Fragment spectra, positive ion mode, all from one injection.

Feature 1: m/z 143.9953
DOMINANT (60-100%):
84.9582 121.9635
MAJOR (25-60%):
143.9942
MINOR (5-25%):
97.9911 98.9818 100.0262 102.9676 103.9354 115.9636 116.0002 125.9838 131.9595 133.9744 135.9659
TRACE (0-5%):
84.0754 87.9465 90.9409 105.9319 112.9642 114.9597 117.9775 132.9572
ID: Reads as inorganic or metal-containing ion. (p = 0.80). RT = 888 s

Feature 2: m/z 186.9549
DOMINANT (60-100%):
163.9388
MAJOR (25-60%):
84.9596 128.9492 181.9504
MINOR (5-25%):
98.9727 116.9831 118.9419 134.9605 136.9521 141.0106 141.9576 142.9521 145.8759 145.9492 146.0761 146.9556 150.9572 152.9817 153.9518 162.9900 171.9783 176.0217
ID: Reads as inorganic or metal-containing ion. This scan alone may not settle the call. (p = 0.74). RT = 890 s

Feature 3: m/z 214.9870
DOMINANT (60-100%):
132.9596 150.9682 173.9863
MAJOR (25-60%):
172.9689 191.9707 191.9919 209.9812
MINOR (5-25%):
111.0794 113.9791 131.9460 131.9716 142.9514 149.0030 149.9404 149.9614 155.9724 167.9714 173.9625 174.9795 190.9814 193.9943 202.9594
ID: Reads as inorganic or metal-containing ion. This scan alone may not settle the call. (p = 0.78). RT = 897 s

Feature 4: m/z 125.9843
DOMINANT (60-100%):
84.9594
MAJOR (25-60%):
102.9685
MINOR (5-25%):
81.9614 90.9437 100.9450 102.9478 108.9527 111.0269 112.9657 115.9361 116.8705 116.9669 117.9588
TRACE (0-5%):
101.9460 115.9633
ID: Reads as inorganic or metal-containing ion. This scan alone may not settle the call. (p = 0.67). RT = 891 s

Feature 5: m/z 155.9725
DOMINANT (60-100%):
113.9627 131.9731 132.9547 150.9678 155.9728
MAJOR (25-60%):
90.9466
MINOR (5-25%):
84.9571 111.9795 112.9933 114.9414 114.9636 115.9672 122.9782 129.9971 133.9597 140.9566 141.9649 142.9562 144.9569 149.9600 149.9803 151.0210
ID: Reads as inorganic or metal-containing ion. (p = 0.80). RT = 894 s

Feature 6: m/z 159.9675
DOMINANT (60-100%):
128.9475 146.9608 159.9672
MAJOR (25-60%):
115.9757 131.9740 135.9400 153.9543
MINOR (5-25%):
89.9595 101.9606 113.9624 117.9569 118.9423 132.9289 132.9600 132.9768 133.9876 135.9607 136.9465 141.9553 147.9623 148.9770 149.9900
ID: Reads as inorganic or metal-containing ion. This scan alone may not settle the call. (p = 0.76). RT = 896 s

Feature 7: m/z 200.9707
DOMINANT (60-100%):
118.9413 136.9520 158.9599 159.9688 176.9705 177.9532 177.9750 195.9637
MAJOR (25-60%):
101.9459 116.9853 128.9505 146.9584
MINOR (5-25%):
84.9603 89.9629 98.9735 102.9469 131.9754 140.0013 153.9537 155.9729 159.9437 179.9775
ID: Reads as inorganic or metal-containing ion. (p = 0.80). RT = 890 s

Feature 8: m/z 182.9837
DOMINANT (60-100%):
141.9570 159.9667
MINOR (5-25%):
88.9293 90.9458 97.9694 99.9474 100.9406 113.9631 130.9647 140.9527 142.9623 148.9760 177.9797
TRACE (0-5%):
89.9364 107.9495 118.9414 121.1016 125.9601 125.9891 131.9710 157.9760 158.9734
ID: Reads as inorganic or metal-containing ion. (p = 0.80). RT = 896 s

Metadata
Species: Citrus sinensis
Acquired on: maXis 4G
Preparation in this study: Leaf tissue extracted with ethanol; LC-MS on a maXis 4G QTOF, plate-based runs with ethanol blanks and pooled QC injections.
Extract: ethanol
Strain: Valencia orange
Material: leaf
Title: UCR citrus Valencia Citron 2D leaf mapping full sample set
